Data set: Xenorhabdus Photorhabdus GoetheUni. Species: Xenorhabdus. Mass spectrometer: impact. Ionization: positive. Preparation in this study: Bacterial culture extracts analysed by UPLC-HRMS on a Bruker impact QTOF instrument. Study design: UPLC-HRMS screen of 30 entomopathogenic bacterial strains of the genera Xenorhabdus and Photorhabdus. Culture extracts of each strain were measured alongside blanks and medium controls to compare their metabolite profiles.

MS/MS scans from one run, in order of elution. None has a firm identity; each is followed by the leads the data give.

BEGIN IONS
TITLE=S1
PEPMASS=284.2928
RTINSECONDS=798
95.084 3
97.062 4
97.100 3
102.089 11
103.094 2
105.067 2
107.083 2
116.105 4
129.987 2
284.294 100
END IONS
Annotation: Ion formula probably C18H38NO+.
Chance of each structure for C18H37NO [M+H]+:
  Dodecanamide, N-hexyl-, CCCCCCCCCCCC(=O)NCCCCCC (12%)
  N-ethylpalmitamide, CCCCCCCCCCCCCCCC(=O)NCC (12%)
  not listed (76%)
Peak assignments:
  95.084: C7H11+
  97.062: C6H9O+
  97.100: C7H13+
  102.089: C5H12NO+
  107.083: C8H11+
  116.105: C6H14NO+
  284.294: C18H38NO+ precursor

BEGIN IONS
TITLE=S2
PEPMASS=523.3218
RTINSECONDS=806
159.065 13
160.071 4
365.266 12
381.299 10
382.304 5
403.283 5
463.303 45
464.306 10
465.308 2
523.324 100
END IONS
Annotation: [M+Na]+ of C27H48O8; a weak lead is 2,3-diacetyloxypropyl 12-acetyloxyoctadecanoate, CCCCCCC(CCCCCCCCCCC(=O)OCC(COC(C)=O)OC(C)=O)OC(C)=O or something close to it.
Chance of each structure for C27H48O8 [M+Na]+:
  2,3-diacetyloxypropyl 12-acetyloxyoctadecanoate, CCCCCCC(CCCCCCCCCCC(=O)OCC(COC(C)=O)OC(C)=O)OC(C)=O (37%)
  1,3-diacetyloxypropan-2-yl 12-acetyloxyoctadecanoate, CCCCCCC(CCCCCCCCCCC(=O)OC(COC(C)=O)COC(C)=O)OC(C)=O (7%)
  CCCCCCCC(CCCCCCCCCC(=O)OCC(COC(C)=O)OC(C)=O)OC(C)=O (6%)
  2,3-diacetyloxypropyl 3-acetyloxyoctadecanoate, CCCCCCCCCCCCCCCC(CC(=O)OCC(COC(C)=O)OC(C)=O)OC(C)=O (3%)
  not listed (47%)
Peak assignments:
  159.065: C7H11O4+
  381.299: C23H41O4+
  523.324: C27H48NaO8+ precursor

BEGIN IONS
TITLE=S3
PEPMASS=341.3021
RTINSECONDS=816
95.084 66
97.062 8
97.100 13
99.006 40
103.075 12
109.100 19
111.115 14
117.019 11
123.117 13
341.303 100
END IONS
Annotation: Probably MG 18:0, C21H42O4, as [M+H-H2O]+.
Peak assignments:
  95.084: C7H11+
  97.100: C7H13+
  103.075: C5H11O2+
  109.100: C8H13+
  111.115: C8H15+
  123.117: C9H15+
  341.303: C21H41O3+ precursor

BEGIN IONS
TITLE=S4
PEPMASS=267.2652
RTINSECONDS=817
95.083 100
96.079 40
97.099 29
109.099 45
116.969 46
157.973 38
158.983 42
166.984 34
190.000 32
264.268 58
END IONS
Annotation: Ion formula probably C18H35O+. This scan alone may not settle the call. Some main peaks are unassigned, so the spectrum may be mixed.

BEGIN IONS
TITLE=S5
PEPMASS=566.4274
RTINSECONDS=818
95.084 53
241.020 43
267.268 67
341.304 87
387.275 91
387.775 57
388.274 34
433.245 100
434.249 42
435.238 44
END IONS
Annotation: No formula scored well. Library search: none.

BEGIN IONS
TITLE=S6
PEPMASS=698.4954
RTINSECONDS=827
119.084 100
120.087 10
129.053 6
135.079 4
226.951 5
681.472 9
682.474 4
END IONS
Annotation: Ion C42H68NO7+, likely [M+NH4]+ of C42H64O7; structure open.
Chance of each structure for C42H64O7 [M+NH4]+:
  CCCCCCCCCCCCCCCCCC(=O)OCC(O)C1OC(c2ccc(C)c(C)c2)OC2COC(c3ccc(C)c(C)c3)OC21 (33%)
  not listed (67%)
Peak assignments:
  119.084: C9H11+
  129.053: C6H9O3+
  135.079: C9H11O+
  681.472: C42H65O7+ (NH3 lost)

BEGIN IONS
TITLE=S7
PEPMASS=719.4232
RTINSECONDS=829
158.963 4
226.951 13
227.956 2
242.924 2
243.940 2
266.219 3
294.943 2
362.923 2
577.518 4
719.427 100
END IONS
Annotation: Ion formula probably C42H64KO7+. Another ion of the same compound would help confirm this.

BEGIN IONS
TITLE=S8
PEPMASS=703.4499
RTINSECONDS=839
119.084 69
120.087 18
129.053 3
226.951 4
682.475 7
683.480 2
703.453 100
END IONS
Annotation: Ion formula probably C42H64NaO7+. Another ion of the same compound would help confirm this.
Peak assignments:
  119.084: C9H11+
  703.453: C42H64NaO7+ precursor

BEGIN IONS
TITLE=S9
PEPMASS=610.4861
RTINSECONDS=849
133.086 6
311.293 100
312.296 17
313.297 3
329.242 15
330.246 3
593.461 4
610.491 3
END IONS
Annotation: [M+NH4]+ of C32H64O9; a weak lead is CCCCCCCCCCCCCCCCCC(=O)OCCOCCOCCOCCOCCOCCOCCO or something close to it.
Chance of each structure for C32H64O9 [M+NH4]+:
  CCCCCCCCCCCCCCCCCC(=O)OCCOCCOCCOCCOCCOCCOCCO (57%)
  not listed (43%)
Peak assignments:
  311.293: C20H39O2+
  329.242: C22H33O2+

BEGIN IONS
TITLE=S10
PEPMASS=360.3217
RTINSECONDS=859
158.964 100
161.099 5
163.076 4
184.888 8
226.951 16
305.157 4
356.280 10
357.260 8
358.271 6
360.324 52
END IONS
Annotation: Ion formula C22H43NNaO+; adduct and structure open. Another ion of the same compound would help confirm this. Some main peaks are unassigned, so the spectrum may be mixed.

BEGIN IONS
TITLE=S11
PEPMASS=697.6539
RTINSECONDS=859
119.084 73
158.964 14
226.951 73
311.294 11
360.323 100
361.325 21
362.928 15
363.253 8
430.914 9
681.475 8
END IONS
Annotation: Ion formula C44H86N2NaO2+; adduct and structure open. This scan alone may not settle the call.
Peak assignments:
  119.084: C9H11+
  311.294: C20H39O2+

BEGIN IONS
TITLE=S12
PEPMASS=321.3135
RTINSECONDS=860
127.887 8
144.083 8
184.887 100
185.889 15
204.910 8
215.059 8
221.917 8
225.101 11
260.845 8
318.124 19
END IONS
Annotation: Ion formula probably C22H41O+. This scan alone may not settle the call. Some main peaks are unassigned, so the spectrum may be mixed.

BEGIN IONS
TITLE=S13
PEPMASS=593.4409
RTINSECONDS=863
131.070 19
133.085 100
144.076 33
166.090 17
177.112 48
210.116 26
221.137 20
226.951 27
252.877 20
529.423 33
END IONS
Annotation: Neutral losses: CH2O2 + H2O to 529.423. No formula scored well. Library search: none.

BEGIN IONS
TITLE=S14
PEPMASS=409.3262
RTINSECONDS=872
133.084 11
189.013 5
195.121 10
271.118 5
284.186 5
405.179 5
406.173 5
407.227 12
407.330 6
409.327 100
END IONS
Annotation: Ion formula probably C23H46NaO4+. Another ion of the same compound would help confirm this.

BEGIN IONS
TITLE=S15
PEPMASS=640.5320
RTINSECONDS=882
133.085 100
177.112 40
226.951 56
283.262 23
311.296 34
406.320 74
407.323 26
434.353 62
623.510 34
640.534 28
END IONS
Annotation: Ion formula probably C34H74NO9+.
Peak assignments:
  283.262: C18H35O2+
  623.510: C34H71O9+ (NH3 lost)
  640.534: C34H74NO9+ precursor

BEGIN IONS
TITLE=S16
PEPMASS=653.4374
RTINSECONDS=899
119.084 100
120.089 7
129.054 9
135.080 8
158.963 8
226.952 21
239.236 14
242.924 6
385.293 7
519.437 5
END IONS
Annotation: Ion formula probably C40H61O7+. Another ion of the same compound would help confirm this.
Peak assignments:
  119.084: C9H11+
  129.054: C6H9O3+
  135.080: C9H11O+
  239.236: C16H31O+
  385.293: C22H41O5+

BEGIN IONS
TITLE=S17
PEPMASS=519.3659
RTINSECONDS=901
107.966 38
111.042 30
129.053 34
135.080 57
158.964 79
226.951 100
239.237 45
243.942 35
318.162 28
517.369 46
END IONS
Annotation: No formula scored well. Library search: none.
